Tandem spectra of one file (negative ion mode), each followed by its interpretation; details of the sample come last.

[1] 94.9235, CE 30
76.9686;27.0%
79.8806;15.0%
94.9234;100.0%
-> Reads as inorganic or metal-containing ion. Confidence 0.80. RT 4.3 min.

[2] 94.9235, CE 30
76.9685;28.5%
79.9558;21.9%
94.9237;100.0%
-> Reads as inorganic or metal-containing ion. A better scan would help confirm this. Confidence 0.78. RT 4.2 min.

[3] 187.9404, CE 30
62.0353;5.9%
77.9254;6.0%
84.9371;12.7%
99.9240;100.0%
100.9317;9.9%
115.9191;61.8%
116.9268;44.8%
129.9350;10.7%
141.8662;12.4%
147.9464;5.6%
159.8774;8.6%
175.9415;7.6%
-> Reads as inorganic or metal-containing ion. Confidence 0.80. RT 4.5 min.

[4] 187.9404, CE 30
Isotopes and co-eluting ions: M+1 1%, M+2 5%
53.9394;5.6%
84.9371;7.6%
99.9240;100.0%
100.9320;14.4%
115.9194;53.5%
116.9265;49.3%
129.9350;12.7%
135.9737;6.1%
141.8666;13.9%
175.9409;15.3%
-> Reads as inorganic or metal-containing ion. Confidence 0.80. RT 4.4 min.

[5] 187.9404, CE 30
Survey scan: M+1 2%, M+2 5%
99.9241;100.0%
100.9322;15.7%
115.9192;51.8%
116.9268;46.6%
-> Reads as inorganic or metal-containing ion. Confidence 0.80. RT 4.5 min.

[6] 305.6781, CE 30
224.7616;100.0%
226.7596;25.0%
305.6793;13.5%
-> Reads as inorganic or metal-containing ion. Confidence 0.65. RT 4.5 min.

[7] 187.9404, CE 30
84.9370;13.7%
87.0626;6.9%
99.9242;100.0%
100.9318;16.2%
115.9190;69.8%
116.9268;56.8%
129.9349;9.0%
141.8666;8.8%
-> Reads as inorganic or metal-containing ion. Confidence 0.80. RT 4.2 min.

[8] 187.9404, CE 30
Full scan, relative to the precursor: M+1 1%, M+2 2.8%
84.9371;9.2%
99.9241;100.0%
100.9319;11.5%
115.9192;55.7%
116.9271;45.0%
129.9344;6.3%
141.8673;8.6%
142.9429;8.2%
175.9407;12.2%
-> Reads as inorganic or metal-containing ion. Confidence 0.80. RT 4.3 min.

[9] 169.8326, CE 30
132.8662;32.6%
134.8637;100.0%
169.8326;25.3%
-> Reads as inorganic or metal-containing ion. A better scan would help confirm this. Confidence 0.78. RT 4.2 min.

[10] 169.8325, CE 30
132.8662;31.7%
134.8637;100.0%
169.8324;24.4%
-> Reads as inorganic or metal-containing ion. A better scan would help confirm this. Confidence 0.78. RT 4.3 min.

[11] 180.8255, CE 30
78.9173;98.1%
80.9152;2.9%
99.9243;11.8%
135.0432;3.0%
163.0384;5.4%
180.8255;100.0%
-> Reads as inorganic or metal-containing ion. Confidence 0.80. RT 4.5 min.

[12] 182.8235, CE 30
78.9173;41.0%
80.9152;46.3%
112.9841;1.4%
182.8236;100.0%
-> Reads as inorganic or metal-containing ion. Confidence 0.80. RT 4.5 min.

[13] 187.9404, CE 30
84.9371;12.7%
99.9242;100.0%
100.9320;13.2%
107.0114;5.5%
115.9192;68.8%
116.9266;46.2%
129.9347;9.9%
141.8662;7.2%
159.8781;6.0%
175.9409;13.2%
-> Reads as inorganic or metal-containing ion. Confidence 0.80. RT 4.2 min.

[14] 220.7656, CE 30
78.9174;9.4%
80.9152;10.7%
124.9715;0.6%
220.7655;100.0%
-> Reads as inorganic or metal-containing ion. A better scan would help confirm this. Confidence 0.78. RT 4.5 min.

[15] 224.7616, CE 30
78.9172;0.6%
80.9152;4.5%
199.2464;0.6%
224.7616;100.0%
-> Reads as inorganic or metal-containing ion. A better scan would help confirm this. Confidence 0.78. RT 4.5 min.

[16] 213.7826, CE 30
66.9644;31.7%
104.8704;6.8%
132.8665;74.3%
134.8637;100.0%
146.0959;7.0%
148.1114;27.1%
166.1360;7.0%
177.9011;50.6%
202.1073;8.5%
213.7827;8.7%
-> Reads as inorganic or metal-containing ion. Confidence 0.80. The spectrum may be mixed. RT 4.5 min.

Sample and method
Organism: Homo sapiens
MS platform: Thermo Q Exactive Plus Orbitrap
This injection: method: HILIC, negative mode; time: time point 19; material: jejunum lumen supernatant; factor: Time point 19
Title: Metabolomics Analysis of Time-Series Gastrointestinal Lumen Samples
